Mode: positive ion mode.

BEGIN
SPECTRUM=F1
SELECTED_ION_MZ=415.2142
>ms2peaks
53.0379 7 = C4H5+
62.0475 9
81.9585 7
103.0519 8
104.0628 7
105.0702 7 = C8H9+
107.0869 18 = C8H11+
109.9709 8
114.0742 8
117.0707 9 = C9H9+
118.8812 10
119.0868 100 = C9H11+
120.0909 12
129.0549 8 = C6H9O3+
133.0656 15 = C9H9O+
135.0791 15 = C9H11O+
147.0638 11 = C6H11O4+
150.0866 7
158.9752 7
168.9385 8
201.0287 7
238.8699 6
243.0437 6
252.9379 8
286.2175 8
301.1520 5
306.0033 7
313.9222 7
329.8466 8
338.1980 5
347.1692 6
351.8761 5
356.0474 7
372.1985 9
401.1866 5
411.3679 7
END
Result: Ion formula probably C24H31O6+. Elutes at 5.3 min.

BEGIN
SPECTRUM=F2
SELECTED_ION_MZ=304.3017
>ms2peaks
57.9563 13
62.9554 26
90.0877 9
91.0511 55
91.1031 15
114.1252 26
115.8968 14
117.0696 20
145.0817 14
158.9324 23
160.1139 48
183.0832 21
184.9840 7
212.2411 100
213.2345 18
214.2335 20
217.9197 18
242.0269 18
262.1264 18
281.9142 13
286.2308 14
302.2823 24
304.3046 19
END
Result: Ion formula probably C21H38N+. Some main peaks are unassigned, so the spectrum may be mixed. Elutes at 5.4 min.

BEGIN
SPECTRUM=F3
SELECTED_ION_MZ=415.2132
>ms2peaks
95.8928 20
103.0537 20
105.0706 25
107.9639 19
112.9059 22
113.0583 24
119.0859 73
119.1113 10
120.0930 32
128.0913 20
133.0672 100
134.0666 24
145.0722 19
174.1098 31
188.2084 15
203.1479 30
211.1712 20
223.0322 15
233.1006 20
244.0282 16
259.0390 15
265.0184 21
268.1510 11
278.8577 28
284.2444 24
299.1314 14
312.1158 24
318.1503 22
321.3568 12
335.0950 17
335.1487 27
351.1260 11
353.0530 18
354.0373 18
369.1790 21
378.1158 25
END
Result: Ion formula probably C22H32NaO6+. A better scan would help confirm this. Some main peaks are unassigned, so the spectrum may be mixed. Elutes at 5.5 min.

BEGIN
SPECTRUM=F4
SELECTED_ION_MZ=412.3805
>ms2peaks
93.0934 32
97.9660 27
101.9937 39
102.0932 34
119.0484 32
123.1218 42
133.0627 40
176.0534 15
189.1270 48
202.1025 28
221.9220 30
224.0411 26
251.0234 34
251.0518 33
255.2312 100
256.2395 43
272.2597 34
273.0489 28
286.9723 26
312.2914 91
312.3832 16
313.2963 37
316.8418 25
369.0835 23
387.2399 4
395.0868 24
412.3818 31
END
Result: Ion formula probably C25H50NO3+. A better scan would help confirm this. Elutes at 5.6 min.

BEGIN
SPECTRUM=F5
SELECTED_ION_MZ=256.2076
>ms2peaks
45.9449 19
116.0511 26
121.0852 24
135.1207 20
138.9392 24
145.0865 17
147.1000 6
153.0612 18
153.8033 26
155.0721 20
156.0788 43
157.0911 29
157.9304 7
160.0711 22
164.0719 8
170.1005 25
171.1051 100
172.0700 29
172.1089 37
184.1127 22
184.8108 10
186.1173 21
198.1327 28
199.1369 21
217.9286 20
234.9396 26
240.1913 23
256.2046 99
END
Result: Ion formula probably C18H26N+. Some main peaks are unassigned, so the spectrum may be mixed. Elutes at 5.6 min.

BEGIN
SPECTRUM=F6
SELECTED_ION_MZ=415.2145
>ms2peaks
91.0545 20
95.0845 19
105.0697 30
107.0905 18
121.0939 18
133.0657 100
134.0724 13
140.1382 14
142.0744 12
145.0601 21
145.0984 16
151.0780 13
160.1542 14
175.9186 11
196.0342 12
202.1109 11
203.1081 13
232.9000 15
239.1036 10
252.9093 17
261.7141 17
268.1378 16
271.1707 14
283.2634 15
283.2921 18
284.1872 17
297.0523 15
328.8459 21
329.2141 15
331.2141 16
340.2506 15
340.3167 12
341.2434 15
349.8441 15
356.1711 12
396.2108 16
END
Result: Ion formula probably C24H31O6+. A better scan would help confirm this. Some main peaks are unassigned, so the spectrum may be mixed. Elutes at 5.6 min.

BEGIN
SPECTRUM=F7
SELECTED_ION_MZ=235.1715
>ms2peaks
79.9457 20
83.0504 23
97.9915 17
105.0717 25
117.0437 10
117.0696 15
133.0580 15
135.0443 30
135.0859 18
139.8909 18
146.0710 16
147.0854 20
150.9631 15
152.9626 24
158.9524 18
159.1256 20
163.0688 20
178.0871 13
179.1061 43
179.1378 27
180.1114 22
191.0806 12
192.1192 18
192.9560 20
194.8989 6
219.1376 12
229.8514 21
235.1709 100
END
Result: Composition C15H23O2+; not identified further. A better scan would help confirm this. Some main peaks are unassigned, so the spectrum may be mixed. Elutes at 5.8 min.

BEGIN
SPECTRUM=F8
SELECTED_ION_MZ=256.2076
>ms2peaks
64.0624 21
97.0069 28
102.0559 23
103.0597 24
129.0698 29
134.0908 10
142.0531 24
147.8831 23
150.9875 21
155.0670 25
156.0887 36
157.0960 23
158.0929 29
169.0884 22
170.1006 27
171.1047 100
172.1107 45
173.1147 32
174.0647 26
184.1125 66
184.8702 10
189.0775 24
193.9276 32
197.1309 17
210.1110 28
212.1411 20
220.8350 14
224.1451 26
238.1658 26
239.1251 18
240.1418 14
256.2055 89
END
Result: Ion formula probably C18H26N+. A better scan would help confirm this. Some main peaks are unassigned, so the spectrum may be mixed. Elutes at 5.8 min.

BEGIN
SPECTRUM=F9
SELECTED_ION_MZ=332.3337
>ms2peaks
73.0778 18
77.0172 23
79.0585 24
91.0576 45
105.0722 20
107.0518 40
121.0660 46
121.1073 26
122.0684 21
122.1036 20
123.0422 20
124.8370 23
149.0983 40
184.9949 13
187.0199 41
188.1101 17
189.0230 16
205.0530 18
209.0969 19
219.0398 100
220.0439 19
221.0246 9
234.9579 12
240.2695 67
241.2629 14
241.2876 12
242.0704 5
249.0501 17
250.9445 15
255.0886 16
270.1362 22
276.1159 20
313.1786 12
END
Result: Ion formula probably C23H42N+. Some main peaks are unassigned, so the spectrum may be mixed. Elutes at 5.9 min.

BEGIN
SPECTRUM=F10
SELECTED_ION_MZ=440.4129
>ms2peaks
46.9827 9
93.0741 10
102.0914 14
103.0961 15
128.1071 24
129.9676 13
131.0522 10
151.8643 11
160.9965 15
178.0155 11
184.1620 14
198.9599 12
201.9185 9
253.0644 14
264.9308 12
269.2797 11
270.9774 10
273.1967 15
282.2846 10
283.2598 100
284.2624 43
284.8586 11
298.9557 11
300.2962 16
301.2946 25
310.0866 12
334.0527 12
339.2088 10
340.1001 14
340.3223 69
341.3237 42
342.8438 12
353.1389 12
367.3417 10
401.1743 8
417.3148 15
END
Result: Composition C27H54NO3+; not identified further. A better scan would help confirm this. Some main peaks are unassigned, so the spectrum may be mixed. Elutes at 6.0 min.

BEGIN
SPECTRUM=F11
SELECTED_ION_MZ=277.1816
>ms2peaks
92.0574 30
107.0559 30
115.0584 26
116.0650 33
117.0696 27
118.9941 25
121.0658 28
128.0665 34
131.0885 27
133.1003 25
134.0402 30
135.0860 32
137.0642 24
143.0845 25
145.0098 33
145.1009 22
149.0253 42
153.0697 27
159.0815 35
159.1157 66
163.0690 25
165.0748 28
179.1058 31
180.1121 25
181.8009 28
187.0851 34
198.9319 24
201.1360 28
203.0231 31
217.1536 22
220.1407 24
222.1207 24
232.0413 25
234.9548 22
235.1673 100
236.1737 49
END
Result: Ion formula probably C17H25O3+. Some main peaks are unassigned, so the spectrum may be mixed. Elutes at 6.0 min.

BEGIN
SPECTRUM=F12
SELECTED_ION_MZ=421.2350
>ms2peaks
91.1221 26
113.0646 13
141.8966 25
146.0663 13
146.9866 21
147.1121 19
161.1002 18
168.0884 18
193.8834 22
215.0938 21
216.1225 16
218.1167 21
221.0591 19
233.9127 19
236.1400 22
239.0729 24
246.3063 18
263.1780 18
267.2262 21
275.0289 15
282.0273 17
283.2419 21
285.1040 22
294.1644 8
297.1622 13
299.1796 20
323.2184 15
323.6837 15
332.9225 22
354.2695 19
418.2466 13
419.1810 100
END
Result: Ion formula probably C18H39NaO7P+. A better scan would help confirm this. Some main peaks are unassigned, so the spectrum may be mixed. Elutes at 6.0 min.

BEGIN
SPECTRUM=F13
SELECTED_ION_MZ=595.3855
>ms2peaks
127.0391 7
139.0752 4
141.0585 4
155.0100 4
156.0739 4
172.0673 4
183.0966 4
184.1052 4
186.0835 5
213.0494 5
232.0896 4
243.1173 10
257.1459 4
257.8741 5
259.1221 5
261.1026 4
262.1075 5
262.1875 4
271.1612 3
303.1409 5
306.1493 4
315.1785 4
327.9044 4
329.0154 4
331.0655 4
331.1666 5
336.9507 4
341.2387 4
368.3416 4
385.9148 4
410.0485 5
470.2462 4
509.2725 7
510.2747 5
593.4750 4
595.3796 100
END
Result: Ion formula probably C33H55O9+. A better scan would help confirm this. Elutes at 6.2 min.

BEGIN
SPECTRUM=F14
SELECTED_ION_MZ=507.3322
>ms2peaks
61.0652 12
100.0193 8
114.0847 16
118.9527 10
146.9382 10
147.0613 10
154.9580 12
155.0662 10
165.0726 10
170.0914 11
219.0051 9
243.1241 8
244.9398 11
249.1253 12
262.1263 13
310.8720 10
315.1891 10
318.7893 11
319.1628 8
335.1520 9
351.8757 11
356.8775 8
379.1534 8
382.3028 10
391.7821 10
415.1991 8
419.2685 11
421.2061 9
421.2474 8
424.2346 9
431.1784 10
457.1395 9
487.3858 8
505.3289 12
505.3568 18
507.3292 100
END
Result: Ion formula probably C29H47O7+. A better scan would help confirm this. Elutes at 6.2 min.

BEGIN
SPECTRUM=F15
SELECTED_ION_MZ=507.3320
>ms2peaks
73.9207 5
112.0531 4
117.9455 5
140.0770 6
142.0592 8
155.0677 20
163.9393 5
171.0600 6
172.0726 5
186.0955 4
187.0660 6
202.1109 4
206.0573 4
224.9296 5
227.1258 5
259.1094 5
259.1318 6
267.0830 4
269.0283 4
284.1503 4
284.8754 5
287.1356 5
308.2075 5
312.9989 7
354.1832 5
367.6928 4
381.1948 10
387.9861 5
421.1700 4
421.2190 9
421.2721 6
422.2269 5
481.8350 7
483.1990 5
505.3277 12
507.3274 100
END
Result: Ion formula probably C29H47O7+. A better scan would help confirm this. Elutes at 6.2 min.

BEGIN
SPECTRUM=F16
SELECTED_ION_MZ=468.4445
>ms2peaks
102.0918 22 = C5H12NO+
123.1179 4
311.2940 89 = C20H39O2+
312.2985 26
328.3174 8 = C20H42NO2+
329.3208 3
354.3441 3
368.3515 100 = C23H46NO2+
369.3544 24
370.3549 4
412.3699 4
468.4383 18 = C29H58NO3+ precursor
END
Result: Tentatively CCCCCCCCCCCCCCCCCC(=O)OCCN1C(C)(C)CC(O)CC1(C)C or a related isomer (C29H57NO3, [M+H]+). Elutes at 6.4 min.
Chance of each structure for C29H57NO3 [M+H]+: CCCCCCCCCCCCCCCCCC(=O)OCCN1C(C)(C)CC(O)CC1(C)C, p=0.62; not listed, p=0.38

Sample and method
Instrument: maXis
Sample metadata: dose: 10 µM; run type: standard; extract: methanol
Title: NIH Pharmacologically Active Library
